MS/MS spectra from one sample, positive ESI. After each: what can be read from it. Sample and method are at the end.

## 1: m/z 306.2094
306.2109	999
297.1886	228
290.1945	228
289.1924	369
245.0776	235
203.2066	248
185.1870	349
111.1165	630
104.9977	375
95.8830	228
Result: Small ions: 111.1165 C8H15+. RT 258 s.

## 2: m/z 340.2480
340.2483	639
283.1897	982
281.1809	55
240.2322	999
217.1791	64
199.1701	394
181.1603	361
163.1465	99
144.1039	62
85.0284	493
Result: Ion formula probably C19H34NO4+. RT 275 s.
Peaks:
- m/z 85.0284 C4H5O2+
- m/z 163.1465 C12H19+
- m/z 181.1603 C12H21O+
- m/z 199.1701 C12H23O2+
- m/z 217.1791 C12H25O3+
- m/z 240.2322 C15H30NO+
- m/z 283.1897 C16H27O4+
- m/z 340.2483 C19H34NO4+ precursor

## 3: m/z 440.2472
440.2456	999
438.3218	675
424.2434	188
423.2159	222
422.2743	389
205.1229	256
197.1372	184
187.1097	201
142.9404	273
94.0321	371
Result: Unknown. RT 282 s.

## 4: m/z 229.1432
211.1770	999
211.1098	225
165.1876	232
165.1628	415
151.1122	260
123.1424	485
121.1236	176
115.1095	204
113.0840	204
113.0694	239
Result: Ion formula probably C12H21O4+. This ion alone may not settle the call. Much of the strong signal is not assigned to this ion. RT 284 s.

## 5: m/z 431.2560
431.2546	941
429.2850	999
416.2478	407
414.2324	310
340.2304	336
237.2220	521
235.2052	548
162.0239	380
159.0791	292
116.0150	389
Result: Mass differences fit NH3 to 414.2324. RT 299 s.

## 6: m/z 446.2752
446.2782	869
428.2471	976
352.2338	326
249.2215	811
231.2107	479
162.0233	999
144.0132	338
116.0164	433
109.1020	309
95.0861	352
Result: Small ions: 109.1020 C8H13+, 95.0861 C7H11+. RT 306 s.

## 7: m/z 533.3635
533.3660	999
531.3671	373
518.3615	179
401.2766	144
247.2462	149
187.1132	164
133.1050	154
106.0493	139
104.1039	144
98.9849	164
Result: Small ions: 106.0493 C3H8NO3+. RT 356 s.

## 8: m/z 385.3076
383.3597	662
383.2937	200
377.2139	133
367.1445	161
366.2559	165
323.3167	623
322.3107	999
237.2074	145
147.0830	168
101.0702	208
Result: Small ions: 101.0702 C4H9N2O+. RT 362 s.

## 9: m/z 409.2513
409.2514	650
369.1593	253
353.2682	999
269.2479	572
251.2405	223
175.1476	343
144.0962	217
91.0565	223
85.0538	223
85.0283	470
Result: No confident match or formula. RT 371 s.

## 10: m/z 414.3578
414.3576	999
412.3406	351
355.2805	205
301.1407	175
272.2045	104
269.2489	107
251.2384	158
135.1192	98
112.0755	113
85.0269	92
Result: Ion formula probably C24H48NO4+. RT 375 s.

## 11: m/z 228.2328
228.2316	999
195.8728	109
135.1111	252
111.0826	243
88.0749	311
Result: Ion formula probably C14H30NO+. RT 383 s.

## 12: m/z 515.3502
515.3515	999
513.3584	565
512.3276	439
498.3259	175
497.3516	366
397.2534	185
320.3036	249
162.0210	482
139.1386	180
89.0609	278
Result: Mass differences fit NH3 to 498.3259. Small ions: 89.0609 C4H9O2+. Commonly read as 89.0609 (polyethylene glycol unit), though other structures fit. RT 388 s.

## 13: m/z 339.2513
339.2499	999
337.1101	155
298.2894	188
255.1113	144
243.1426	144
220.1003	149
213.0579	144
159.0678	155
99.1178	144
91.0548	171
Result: Ion formula probably C18H36NaO4+. This ion alone may not settle the call. Much of the strong signal is not assigned to this ion. RT 405 s.

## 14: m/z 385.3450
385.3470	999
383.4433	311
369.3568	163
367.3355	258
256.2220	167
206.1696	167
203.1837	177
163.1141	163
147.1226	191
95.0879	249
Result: Ion formula probably C27H45O+. This scan alone may not settle the call. Much of the strong signal is not assigned to this ion. RT 476 s.

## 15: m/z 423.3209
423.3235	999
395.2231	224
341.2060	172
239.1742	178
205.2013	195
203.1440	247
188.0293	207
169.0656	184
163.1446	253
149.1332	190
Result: Ion formula probably C27H44NaO2+. This ion alone may not settle the call. RT 489 s.

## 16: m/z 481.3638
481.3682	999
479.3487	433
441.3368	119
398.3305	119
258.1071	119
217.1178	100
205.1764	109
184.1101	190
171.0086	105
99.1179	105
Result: Small ions: 99.1179 C7H15+. Candidate ion formulas, none certain: C27H49N2O5+ 0.10. RT 494 s.

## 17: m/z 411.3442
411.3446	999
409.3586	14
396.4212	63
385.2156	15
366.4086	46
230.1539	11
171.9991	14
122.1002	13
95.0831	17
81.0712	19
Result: Small ions: 81.0712 C6H9+. RT 498 s.

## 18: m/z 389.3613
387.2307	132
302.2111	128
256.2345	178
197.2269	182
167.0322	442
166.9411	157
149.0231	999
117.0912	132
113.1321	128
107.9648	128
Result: Small ions: 113.1321 C8H17+. RT 502 s.

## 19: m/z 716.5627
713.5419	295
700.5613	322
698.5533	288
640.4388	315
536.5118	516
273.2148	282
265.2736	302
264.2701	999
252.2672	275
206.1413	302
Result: Ion formula probably C40H78NO9+. RT 533 s.

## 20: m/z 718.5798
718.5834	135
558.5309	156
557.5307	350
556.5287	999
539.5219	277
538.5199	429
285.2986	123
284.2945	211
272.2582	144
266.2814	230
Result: Tentatively the lipid HexCer 34:0;O3 (C40H79NO9, [M+H]+). RT 544 s.
Peaks:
- m/z 266.2814 C18H36N+
- m/z 272.2582 C16H34NO2+
- m/z 284.2945 C18H38NO+
- m/z 538.5199 C34H68NO3+
- m/z 539.5219 C38H67O+
- m/z 556.5287 C34H70NO4+
- m/z 718.5834 C40H80NO9+ precursor

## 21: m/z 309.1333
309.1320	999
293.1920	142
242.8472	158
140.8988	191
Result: Ion formula probably C14H22NaO6+. This ion alone may not settle the call. RT 566 s.

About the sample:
Source: Homo sapiens
MS platform: maXis
Clinical group: healthy
Material: skin swab, armpit
Time: Week 7
Method: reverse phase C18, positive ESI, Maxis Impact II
Project: Lululemon clothes study
